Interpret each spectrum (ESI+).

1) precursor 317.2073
strong (>30%): 72.0811 [C4H10N+] 86.0966 [C5H12N+] 154.1230 [C9H16NO+ loss of C6H13NO4] 172.1333 [C9H18NO2+ loss of C6H11NO3] 173.1289 [C8H17N2O2+ loss of C7H12O3] 201.1237 [C9H17N2O3+ loss of C6H12O2] 214.1440 [C11H20NO3+ loss of C4H9NO2] 317.2065 [C15H29N2O5+ precursor]
medium (5-30%): 70.0655 [C4H8N+] 216.1231 [C10H18NO4+ loss of C5H11NO]
Best ion formula, uncertain: C15H29N2O5+. Class: Carboxylic acids and derivatives. Confidence 0.66. Observed at 1.3 min.

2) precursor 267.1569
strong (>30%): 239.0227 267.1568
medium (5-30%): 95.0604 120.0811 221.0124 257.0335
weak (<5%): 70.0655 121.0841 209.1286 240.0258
Fragments with one fitting formula: 120.0811 C8H10N+, 95.0604 C5H7N2+, 70.0655 C4H8N+. No confident formula. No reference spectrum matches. Observed at 1.4 min.

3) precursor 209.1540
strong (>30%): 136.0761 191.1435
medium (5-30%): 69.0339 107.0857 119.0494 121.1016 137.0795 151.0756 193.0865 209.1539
Best ion formula, uncertain: C13H21O2+. Much of the strong signal is not assigned to this ion. Observed at 1.4 min.

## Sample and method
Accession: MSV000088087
